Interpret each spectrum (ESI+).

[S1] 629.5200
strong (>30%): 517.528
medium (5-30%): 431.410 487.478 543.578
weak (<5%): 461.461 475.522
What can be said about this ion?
Likely inorganic or metal-containing ion. This scan alone may not settle the call. tR 35.6 min.

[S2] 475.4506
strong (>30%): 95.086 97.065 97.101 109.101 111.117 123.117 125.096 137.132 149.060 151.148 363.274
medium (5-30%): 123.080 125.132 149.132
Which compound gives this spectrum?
Fragments with one fitting formula: 151.148 C11H19+, 149.132 C11H17+, 137.132 C10H17+, 125.132 C9H17+, 123.117 C9H15+, 111.117 C8H15+, 109.101 C8H13+, 97.101 C7H13+, 95.086 C7H11+. Candidate ion formulas, none certain: C32H59O2+ 0.50. tR 36.0 min.

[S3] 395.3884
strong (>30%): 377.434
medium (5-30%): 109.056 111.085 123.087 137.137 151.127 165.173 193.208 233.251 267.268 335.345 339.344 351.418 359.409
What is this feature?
The ion is C26H51O2+. This scan alone may not settle the call. Much of the strong signal is not assigned to this ion. tR 35.1 min.

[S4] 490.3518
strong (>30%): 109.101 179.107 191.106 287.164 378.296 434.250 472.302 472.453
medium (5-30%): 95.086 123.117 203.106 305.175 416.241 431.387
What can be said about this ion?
Best ion formula, uncertain: C29H48NO5+. This scan alone may not settle the call. tR 35.1 min.
Peak formulas, by exact mass: 95.086 C7H11+ | 109.101 C8H13+ | 123.117 C9H15+ | 179.107 C11H15O2+ | 191.106 C12H15O2+ | 203.106 C13H15O2+ | 287.164 C18H23O3+ | 305.175 C18H25O4+

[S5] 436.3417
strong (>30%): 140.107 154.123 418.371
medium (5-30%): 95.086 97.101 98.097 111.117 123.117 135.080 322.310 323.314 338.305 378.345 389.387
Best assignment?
Best ion formula, uncertain: C26H46NO4+. This scan alone may not settle the call. tR 35.8 min.
Peak formulas, by exact mass: 95.086 C7H11+ | 97.101 C7H13+ | 98.097 C6H12N+ | 111.117 C8H15+ | 123.117 C9H15+ | 135.080 C9H11O+ | 140.107 C8H14NO+ | 154.123 C9H16NO+ | 322.310 C21H40NO+ | 338.305 C21H40NO2+ (loss of C5H6O2)

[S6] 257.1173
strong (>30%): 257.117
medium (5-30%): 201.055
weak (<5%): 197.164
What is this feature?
C16H17O3+; most likely C16H16O3 as [M+H]+. No structure assigned. tR 35.3 min.
Peak formulas, by exact mass: 201.055 C12H9O3+ (loss of C4H8) | 257.117 precursor

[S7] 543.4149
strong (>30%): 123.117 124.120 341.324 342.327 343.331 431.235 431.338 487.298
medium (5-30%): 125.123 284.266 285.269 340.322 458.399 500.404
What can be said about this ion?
Fragments with one fitting formula: 123.117 C9H15+. tR 35.4 min.

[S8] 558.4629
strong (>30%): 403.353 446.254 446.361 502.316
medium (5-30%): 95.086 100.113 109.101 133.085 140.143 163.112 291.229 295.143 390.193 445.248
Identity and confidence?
Fragments with one fitting formula: 140.143 C9H18N+, 109.101 C8H13+, 100.113 C6H14N+, 95.086 C7H11+. tR 35.3 min.

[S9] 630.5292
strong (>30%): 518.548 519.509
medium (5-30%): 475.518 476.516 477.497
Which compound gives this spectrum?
Likely inorganic or metal-containing ion. This scan alone may not settle the call. tR 35.3 min.

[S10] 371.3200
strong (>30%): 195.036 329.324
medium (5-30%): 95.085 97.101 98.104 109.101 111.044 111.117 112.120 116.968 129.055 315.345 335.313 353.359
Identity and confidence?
Fragments with one fitting formula: 111.117 C8H15+, 109.101 C8H13+, 97.101 C7H13+, 95.085 C7H11+. tR 35.0 min.

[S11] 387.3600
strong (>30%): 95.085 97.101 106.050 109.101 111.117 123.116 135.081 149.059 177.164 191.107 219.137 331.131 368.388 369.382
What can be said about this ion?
Fragments with one fitting formula: 123.116 C9H15+, 111.117 C8H15+, 109.101 C8H13+, 106.050 C3H8NO3+, 97.101 C7H13+, 95.085 C7H11+. tR 35.1 min.

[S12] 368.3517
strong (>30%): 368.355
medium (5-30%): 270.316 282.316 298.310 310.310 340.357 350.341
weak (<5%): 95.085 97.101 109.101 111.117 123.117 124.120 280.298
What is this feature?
Best ion formula, uncertain: C23H46NO2+. This scan alone may not settle the call. tR 35.9 min.
Peak formulas, by exact mass: 95.085 C7H11+ | 97.101 C7H13+ | 109.101 C8H13+ | 111.117 C8H15+ | 123.117 C9H15+ | 270.316 C18H40N+ (loss of C5H6O2) | 280.298 C19H38N+ (loss of C4H8O2) | 282.316 C19H40N+ (loss of C4H6O2) | 298.310 C19H40NO+ (loss of C4H6O) | 310.310 C20H40NO+ (loss of C3H6O) | 340.357 C22H46NO+ (loss of CO) | 350.341 C23H44NO+ (loss of H2O) | 368.355 precursor

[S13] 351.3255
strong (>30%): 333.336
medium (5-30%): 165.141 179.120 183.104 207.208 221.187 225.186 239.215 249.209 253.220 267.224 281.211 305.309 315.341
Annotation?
The ion is C23H43O2+. This scan alone may not settle the call. Much of the strong signal is not assigned to this ion. tR 35.5 min.

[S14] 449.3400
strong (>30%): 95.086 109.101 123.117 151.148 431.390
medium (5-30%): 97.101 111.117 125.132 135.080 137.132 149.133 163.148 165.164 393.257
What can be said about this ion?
Fragments with one fitting formula: 165.164 C12H21+, 163.148 C12H19+, 151.148 C11H19+, 149.133 C11H17+, 137.132 C10H17+, 125.132 C9H17+, 123.117 C9H15+, 111.117 C8H15+, 109.101 C8H13+, 97.101 C7H13+, 95.086 C7H11+. tR 35.7 min.

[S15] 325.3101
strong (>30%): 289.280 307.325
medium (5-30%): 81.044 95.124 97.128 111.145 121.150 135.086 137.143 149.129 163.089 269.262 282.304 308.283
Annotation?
The ion is C21H41O2+. This scan alone may not settle the call. Much of the strong signal is not assigned to this ion. tR 35.6 min.

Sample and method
Source: Homo sapiens
MS platform: LTQ Orbitrap Velos
Preparation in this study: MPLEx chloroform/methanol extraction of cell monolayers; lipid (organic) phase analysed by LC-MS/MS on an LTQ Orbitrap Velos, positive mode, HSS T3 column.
Treatment: mock infection
Material: primary human airway epithelial cells
Method: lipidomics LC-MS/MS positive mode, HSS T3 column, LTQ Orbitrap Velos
Time: 36 h
Data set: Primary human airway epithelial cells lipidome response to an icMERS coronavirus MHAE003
